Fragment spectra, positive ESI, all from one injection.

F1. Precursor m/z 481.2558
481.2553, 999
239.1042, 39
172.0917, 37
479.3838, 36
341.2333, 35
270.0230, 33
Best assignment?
Composition C27H38NaO6+; not identified further. Another ion of the same compound would help confirm this. RT = 319 s

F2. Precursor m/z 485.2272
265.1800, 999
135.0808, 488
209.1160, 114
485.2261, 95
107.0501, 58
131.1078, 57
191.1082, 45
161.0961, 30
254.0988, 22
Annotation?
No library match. No confident formula. Small ions: 135.0808 C9H11O+, 107.0501 C7H7O+. RT = 409 s

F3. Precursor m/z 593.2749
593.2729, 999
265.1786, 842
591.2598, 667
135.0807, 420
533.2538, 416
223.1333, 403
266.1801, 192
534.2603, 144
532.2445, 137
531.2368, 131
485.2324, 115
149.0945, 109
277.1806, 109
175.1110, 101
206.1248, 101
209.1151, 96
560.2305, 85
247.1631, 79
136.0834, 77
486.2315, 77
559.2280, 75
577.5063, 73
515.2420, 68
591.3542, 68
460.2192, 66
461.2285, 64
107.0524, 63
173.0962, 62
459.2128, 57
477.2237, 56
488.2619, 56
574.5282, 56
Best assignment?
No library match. No confident formula. Mass differences fit C2H4O2 to 533.2538. Small ions: 135.0807 C9H11O+. RT = 554 s

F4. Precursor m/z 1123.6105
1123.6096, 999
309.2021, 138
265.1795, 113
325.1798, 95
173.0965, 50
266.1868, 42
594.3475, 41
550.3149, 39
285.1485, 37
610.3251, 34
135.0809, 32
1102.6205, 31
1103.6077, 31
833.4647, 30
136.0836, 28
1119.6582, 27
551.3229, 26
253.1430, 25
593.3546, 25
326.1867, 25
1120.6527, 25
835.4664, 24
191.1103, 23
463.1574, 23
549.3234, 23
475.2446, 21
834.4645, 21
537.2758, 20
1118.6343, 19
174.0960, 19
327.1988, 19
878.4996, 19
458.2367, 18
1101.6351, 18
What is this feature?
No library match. No confident formula. Mass differences fit HF to 1103.6077. Small ions: 135.0809 C9H11O+. RT = 562 s

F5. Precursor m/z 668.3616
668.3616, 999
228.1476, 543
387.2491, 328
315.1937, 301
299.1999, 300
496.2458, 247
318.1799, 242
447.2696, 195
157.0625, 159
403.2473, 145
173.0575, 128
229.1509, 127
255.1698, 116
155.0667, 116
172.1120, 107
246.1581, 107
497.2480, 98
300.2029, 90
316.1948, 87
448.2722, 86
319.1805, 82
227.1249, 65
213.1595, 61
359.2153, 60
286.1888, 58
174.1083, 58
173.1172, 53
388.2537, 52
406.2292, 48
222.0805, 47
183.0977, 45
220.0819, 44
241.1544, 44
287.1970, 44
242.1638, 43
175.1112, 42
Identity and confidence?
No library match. No confident formula. Small ions: 172.1120 C12H14N+. RT = 550 s

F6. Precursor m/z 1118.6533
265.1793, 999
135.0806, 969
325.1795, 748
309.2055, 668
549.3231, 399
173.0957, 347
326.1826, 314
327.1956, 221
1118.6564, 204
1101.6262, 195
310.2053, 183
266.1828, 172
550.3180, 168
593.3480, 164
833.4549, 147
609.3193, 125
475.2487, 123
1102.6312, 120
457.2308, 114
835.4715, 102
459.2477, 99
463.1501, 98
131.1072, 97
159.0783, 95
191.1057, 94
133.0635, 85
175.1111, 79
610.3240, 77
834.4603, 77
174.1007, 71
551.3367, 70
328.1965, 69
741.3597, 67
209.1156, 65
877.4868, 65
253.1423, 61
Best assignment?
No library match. No confident formula. Mass differences fit NH3 to 1101.6262. Small ions: 131.1072 C7H15O2+. RT = 563 s

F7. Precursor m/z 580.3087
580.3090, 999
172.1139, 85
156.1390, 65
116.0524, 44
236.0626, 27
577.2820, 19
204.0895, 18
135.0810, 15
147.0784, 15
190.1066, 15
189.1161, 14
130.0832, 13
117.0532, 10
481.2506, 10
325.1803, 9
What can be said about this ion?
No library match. No confident formula. Small ions: 156.1390 C9H18NO+, 135.0810 C9H11O+. RT = 540 s

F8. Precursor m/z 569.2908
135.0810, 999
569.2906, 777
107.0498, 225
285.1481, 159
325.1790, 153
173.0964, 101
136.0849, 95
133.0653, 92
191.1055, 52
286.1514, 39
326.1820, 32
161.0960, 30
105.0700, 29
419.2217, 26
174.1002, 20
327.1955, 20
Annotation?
Tentatively CC(C)(c1ccc(O)cc1)c1ccc(OCC(O)COc2ccc(C(C)(C)c3ccc(OCC4CO4)cc3)cc2)cc1 or a related isomer (C36H40O6, [M+H]+). Class: Benzene and substituted derivatives. RT = 363 s.
Chance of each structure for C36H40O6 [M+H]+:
  30% CC1(C)c2ccc(cc2)OCC(O)COc2ccc(cc2)C(C)(C)c2ccc(cc2)OCC(O)COc2ccc1cc2
  25% CC(C)(c1ccc(O)cc1)c1ccc(OCC(O)COc2ccc(C(C)(C)c3ccc(OCC4CO4)cc3)cc2)cc1
  45% other
Peak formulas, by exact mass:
  m/z 569.2906 C36H41O6+ precursor
  m/z 325.1790 C21H25O3+
  m/z 285.1481 C18H21O3+
  m/z 191.1055 C12H15O2+
  m/z 173.0964 C12H13O+
  m/z 135.0810 C9H11O+
  m/z 133.0653 C9H9O+
  m/z 107.0498 C7H7O+

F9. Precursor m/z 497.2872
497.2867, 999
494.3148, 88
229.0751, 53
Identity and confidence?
Composition C28H42NaO6+; not identified further. Another ion of the same compound would help confirm this. RT = 363 s

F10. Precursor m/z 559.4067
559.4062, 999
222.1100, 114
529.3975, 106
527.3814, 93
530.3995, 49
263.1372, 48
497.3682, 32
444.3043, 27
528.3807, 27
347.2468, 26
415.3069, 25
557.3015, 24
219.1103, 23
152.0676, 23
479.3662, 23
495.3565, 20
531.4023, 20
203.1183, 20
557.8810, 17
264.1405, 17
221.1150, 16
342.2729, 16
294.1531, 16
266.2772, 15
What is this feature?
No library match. No confident formula. Mass differences fit CH2O to 529.3975, CH4O to 527.3814. RT = 476 s

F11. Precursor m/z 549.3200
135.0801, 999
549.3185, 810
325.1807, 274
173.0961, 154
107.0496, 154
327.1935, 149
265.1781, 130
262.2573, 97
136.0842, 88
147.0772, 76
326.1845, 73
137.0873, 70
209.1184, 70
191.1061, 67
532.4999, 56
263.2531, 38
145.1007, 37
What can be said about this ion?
Tentative composition C34H45O6+. RT = 435 s.
Peak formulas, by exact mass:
  m/z 549.3185 C34H45O6+ precursor
  m/z 327.1935 C21H27O3+
  m/z 325.1807 C21H25O3+
  m/z 265.1781 C16H25O3+
  m/z 209.1184 C12H17O3+
  m/z 191.1061 C12H15O2+
  m/z 173.0961 C12H13O+
  m/z 135.0801 C9H11O+
  m/z 107.0496 C7H7O+

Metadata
Sample origin: Cyanobacteria
Instrument: maXis
Study design: A library of fractions from cyanobacterial collections was profiled by LC-MS/MS for natural product discovery on plates 32, 33 and 34. Runs are fractions of different collections plus solvent blanks; no experimental groups are compared.
Study: Cyanobacteria Plate 32 33 34
